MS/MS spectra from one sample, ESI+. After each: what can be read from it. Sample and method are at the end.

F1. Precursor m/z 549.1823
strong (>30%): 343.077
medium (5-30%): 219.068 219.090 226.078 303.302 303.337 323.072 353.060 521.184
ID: Ranked ion formulas (unconfirmed): C20H35N2NaO12P+, score 0.09. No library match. Eluted at 65 s.

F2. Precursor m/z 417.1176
strong (>30%): 255.065 [C15H11O4+]
medium (5-30%): 62.892 70.066 184.786 191.827 209.128 219.076 219.100 255.036
weak (<5%): 239.874
ID: Tentatively Daidzin, O=c1c(-c2ccc(O)cc2)coc2cc(OC3OC(CO)C(O)C(O)C3O)ccc12 or a related isomer (C21H20O9, [M+H]+). Estimated probability 0.63. Eluted at 75 s.
Possible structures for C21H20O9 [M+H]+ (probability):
- Daidzin, O=c1c(-c2ccc(O)cc2)coc2cc(OC3OC(CO)C(O)C(O)C3O)ccc12, p=0.34
- none of these, p=0.66

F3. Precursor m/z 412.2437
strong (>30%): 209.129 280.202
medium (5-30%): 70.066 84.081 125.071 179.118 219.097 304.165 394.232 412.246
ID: Losses from the precursor: C5H8O4 to 280.202. Ranked ion formulas (unconfirmed): C20H34N3O6+, score 0.85. If right, neutral C20H33N3O6, [M+H]+. Under C20H34N3O6+: fragments: 280.202 C15H26N3O2+, 209.129 C11H17N2O2+, 179.118 C10H15N2O+, 125.071 C6H9N2O+, 84.081 C5H10N+, 70.066 C4H8N+. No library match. Eluted at 91 s.

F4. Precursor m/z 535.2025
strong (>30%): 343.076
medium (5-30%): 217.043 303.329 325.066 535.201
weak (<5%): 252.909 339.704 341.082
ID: Ranked ion formulas (unconfirmed): C31H32N2NaO3S+, score 0.11. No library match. Eluted at 99 s.

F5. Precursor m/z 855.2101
strong (>30%): 277.047 [C15H10NaO4+] 439.100 [C21H20NaO9+]
medium (5-30%): 303.334 481.806 810.344
ID: Ion formula probably C42H40NaO18+. Estimated probability 0.80. Eluted at 101 s.

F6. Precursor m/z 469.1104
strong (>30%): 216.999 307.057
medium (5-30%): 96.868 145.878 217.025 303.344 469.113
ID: Ion formula probably C22H22NaO10+. Eluted at 104 s.

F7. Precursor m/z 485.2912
strong (>30%): 485.292 [precursor]
medium (5-30%): 303.332 441.845 449.271 [C30H33N4+ loss of 2 H2O] 467.281 [C30H35N4O+ loss of H2O]
weak (<5%): 53.920 272.122 324.827 401.791 439.286 [C29H35N4+ loss of CH2O2]
ID: Ion formula probably C30H37N4O2+. Estimated probability 0.73. Eluted at 120 s.
Possible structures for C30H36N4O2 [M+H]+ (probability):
- C=CC=CC=C(C)C(O)(C1=CC=CCN1)c1cc(-c2c(C)noc2C)cc2[nH]c(CCCCC)nc12, p=0.11
- CCCc1cc2[nH]c1=CC=c1[nH]c(cc1CCO)=c1cc(CCO)c([nH]1)=CC=c1[nH]c=2cc1CCC, p=0.04
- none of these, p=0.85

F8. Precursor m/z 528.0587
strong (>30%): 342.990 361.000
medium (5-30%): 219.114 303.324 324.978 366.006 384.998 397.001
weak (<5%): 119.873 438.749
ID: Losses from the precursor: C6H10O5 to 366.006. Ranked ion formulas (unconfirmed): C24H23BrN3O4S+, score 0.08. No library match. Eluted at 122 s.

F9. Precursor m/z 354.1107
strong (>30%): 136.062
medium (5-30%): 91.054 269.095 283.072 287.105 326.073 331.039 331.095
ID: By mass alone: 136.062 C5H6N5+, 91.054 C7H7+. Possible markers: 136.062 (protonated adenine). No confident formula. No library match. Eluted at 122 s.

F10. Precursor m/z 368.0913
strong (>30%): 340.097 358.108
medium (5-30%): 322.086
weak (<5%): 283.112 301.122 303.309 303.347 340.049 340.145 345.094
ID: Losses from the precursor: CO to 340.097, CH2O2 to 322.086. No confident formula. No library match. Eluted at 124 s.

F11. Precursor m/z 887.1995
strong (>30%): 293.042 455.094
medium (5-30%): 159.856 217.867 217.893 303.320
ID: Ion formula probably C42H40NaO20+. Estimated probability 0.64. Eluted at 124 s.

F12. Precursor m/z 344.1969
strong (>30%): 112.112 [C7H14N+] 177.055 [C10H9O3+] 231.112
medium (5-30%): 69.070 [C5H9+] 130.066 [C9H8N+] 145.028 [C9H5O2+] 158.096 [C11H12N+] 185.107 [C12H13N2+] 188.071 [C11H10NO2+] 344.199 [precursor]
ID: C19H26N3O3+; most likely C19H25N3O3 as [M+H]+. No structure assigned. Estimated probability 0.88. Eluted at 133 s.

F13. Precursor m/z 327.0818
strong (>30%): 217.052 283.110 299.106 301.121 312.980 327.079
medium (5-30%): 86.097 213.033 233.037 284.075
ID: By mass alone: 86.097 C5H12N+. Possible markers: 86.097 (leucine or isoleucine immonium). No confident formula. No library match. Eluted at 136 s.

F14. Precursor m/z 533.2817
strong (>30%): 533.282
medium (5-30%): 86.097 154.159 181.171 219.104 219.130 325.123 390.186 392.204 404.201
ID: By mass alone: 86.097 C5H12N+. Possible markers: 86.097 (leucine or isoleucine immonium). No confident formula. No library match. Eluted at 145 s.

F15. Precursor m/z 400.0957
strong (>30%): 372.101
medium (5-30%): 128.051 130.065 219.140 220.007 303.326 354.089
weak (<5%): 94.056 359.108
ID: Losses from the precursor: CO to 372.101. By mass alone: 130.065 C9H8N+. No confident formula. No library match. Eluted at 151 s.

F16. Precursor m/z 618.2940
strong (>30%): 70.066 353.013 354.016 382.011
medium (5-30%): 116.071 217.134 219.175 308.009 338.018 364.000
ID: Composition C33H40N5O7+; not identified further. This scan alone may not settle the call. Eluted at 160 s.

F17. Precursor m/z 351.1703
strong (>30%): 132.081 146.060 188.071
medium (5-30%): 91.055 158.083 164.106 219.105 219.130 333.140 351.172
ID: Ranked ion formulas (unconfirmed): C21H23N2O3+, score 0.68. If right, neutral C21H22N2O3, [M+H]+. Under C21H23N2O3+: fragments: 188.071 C11H10NO2+, 164.106 C10H14NO+, 146.060 C9H8NO+, 132.081 C9H10N+, 91.055 C7H7+. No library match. Eluted at 161 s.

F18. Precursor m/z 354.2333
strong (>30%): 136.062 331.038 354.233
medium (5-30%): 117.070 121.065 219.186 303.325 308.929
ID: By mass alone: 136.062 C5H6N5+, 121.065 C8H9O+. Possible markers: 136.062 (protonated adenine). No confident formula. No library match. Eluted at 180 s.

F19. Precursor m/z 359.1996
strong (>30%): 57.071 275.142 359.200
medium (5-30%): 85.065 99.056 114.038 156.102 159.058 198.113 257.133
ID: By mass alone: 156.102 C8H14NO2+, 99.056 C4H7N2O+, 85.065 C5H9O+. No confident formula. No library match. Eluted at 181 s.

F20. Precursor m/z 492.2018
strong (>30%): 137.060 [C8H9O2+]
medium (5-30%): 81.034 [C5H5O+] 121.065 [C8H9O+] 161.059 [C10H9O2+] 175.076 [C11H11O2+] 303.315
weak (<5%): 163.076 [C10H11O2+] 187.075 205.087 311.129
ID: Ion formula probably C28H30NO7+. Estimated probability 0.83. Eluted at 187 s.

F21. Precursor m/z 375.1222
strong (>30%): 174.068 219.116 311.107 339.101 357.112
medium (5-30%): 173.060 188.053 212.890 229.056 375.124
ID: Losses from the precursor: H2O to 357.112, 2 H2O to 339.101, CH2O2 + H2O to 311.107. Ranked ion formulas (unconfirmed): C15H23N2O7S+, score 0.28. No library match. Eluted at 210 s.

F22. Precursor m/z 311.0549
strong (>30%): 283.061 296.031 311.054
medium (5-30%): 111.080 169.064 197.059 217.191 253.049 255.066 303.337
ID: Ion formula probably C17H11O6+. This scan alone may not settle the call. Eluted at 211 s.

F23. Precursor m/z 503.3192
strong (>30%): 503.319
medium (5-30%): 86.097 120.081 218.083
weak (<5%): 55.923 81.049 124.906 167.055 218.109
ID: By mass alone: 120.081 C8H10N+, 86.097 C5H12N+. Possible markers: 120.081 (phenylalanine immonium), 86.097 (leucine or isoleucine immonium). No confident formula. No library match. Eluted at 212 s.

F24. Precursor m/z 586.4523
strong (>30%): 59.050 [C3H7O+]
medium (5-30%): 57.034 [C3H5O+] 117.091 [C6H13O2+] 175.133 [C9H19O3+]
weak (<5%): 52.012 74.097 353.280 376.040 446.326
ID: C29H64NO10+; most likely C29H60O10 as [M+NH4]+. No structure assigned. Likely class: Organooxygen compounds. Estimated probability 0.86. Eluted at 225 s.
Possible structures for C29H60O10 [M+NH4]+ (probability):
- CCOC(C)COC(C)COC(C)COC(C)COC(C)COC(C)COC(C)COC(C)COC(C)CO, p=0.24
- CCOCC(C)OCC(C)OCC(C)OCC(C)OCC(C)OCC(C)OCC(C)OCC(C)OCC(C)O, p=0.07
- none of these, p=0.69

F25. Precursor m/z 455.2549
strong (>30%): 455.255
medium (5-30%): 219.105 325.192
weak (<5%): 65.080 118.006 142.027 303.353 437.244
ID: Ranked ion formulas (unconfirmed): C26H35N2O5+, score 0.27. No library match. Eluted at 233 s.

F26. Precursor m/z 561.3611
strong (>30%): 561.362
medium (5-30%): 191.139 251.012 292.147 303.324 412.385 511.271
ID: Composition C27H54NaO10+; not identified further. Another ion of the same compound would help confirm this. Eluted at 240 s.

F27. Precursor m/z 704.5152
strong (>30%): 89.060 [C4H9O2+]
medium (5-30%): 59.050 [C3H7O+] 87.045 [C4H7O2+] 117.091 [C6H13O2+] 147.102 [C7H15O3+] 217.828 303.320
weak (<5%): 57.034 [C3H5O+] 93.028 193.841
ID: C34H74NO13+; most likely C34H70O13 as [M+NH4]+. No structure assigned. Likely class: Organooxygen compounds. Estimated probability 0.88. Eluted at 250 s.

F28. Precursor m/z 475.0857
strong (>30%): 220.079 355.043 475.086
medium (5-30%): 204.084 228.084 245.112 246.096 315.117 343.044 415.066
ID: Losses from the precursor: C2H4O2 to 415.066, C5H8O4 to 343.044. No confident formula. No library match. Eluted at 279 s.

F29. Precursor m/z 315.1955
strong (>30%): 187.112 [C13H15O+] 315.195 [precursor]
medium (5-30%): 133.065 [C9H9O+] 147.080 [C10H11O+] 199.111 [C14H15O+] 213.126 227.143 303.317
weak (<5%): 131.086 [C10H11+] 171.080
ID: [M+H]+ of C20H26O3; best candidate, uncertain: CC(C)c1ccc2c(c1)C(=O)CC1C(C)(C(=O)O)CCCC21C. Likely class: Prenol lipids. Estimated probability 0.66. Eluted at 298 s.
Possible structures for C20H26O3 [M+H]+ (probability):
- CC(C)c1ccc2c(c1)C(=O)CC1C(C)(C(=O)O)CCCC21C, p=0.66
- CC(C)c1ccc2c(c1)C(=O)CC1C(C)(C)CCCC21C(=O)O, p=0.06
- CC(C)c1ccc2c(c1)C(=O)CC1C(C)(OC=O)CCCC21C, p=0.05
- CC(C)c1ccc2c(c1)CC(=O)C1C(C)(C(=O)O)CCCC21C, p=0.04
- CC(C)c1ccc2c(c1)C(=O)CC1(C)C(C(=O)O)CCCC21C, p=0.04
- none of these, p=0.15

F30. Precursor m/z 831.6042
strong (>30%): 59.050 [C3H7O+]
medium (5-30%): 117.091 [C6H13O2+] 216.889
weak (<5%): 73.016 89.061 115.076 133.086 175.133 235.888 303.321
ID: [M+H]+ of C42H86O15, probably CC(O)COC(C)COC(C)COC(C)COC(C)COC(C)COC(C)COC(C)COC(C)COC(C)COC(C)COC(C)COC(C)COC(C)CO. Likely class: Organooxygen compounds. Estimated probability 0.78. Eluted at 301 s.
Possible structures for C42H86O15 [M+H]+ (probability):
- CC(O)COC(C)COC(C)COC(C)COC(C)COC(C)COC(C)COC(C)COC(C)COC(C)COC(C)COC(C)COC(C)COC(C)CO, p=0.78
- none of these, p=0.22

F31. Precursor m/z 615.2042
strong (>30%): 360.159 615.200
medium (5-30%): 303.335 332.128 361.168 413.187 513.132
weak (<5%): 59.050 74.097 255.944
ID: By mass alone: 74.097 C4H12N+. No confident formula. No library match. Eluted at 304 s.

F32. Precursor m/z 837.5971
strong (>30%): 95.086 [C7H11+] 537.488 [C34H65O4+]
medium (5-30%): 69.070 [C5H9+] 71.086 [C5H11+] 81.070 [C6H9+] 83.086 [C6H11+] 84.081 [C5H10N+] 85.102 [C6H13+] 97.102 [C7H13+] 109.102 [C8H13+]
ID: C43H86N2O11P+; most likely C43H85N2O11P as [M+H]+. No structure assigned. Likely class: Glycerophospholipids. Estimated probability 0.80. Eluted at 310 s.
Possible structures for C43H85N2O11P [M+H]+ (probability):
- CCCCCCCCCCCCCCCC(=O)OC(COC(=O)CCCCCCCCCCCCCC)COP(=O)(O)OCC(O)COC(=O)C(N)CCCCN, p=0.17
- CCCCCCCCCCCCCCCC(=O)OCC(COP(=O)(O)OCC(O)COC(=O)C(N)CCCCN)OC(=O)CCCCCCCCCCCCCC (in silico), p=0.06
- none of these, p=0.77

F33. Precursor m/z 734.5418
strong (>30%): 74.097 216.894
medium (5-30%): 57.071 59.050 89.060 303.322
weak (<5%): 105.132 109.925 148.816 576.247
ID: By mass alone: 89.060 C4H9O2+, 74.097 C4H12N+. No confident formula. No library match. Eluted at 312 s.

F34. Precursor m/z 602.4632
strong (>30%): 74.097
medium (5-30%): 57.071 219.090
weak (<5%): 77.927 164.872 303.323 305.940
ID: By mass alone: 74.097 C4H12N+. Ranked ion formulas (unconfirmed): C33H64NO8+, score 0.21. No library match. Eluted at 315 s.

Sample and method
Source: Staphylococcus
Mass spectrometer: Q Exactive HF
Preparation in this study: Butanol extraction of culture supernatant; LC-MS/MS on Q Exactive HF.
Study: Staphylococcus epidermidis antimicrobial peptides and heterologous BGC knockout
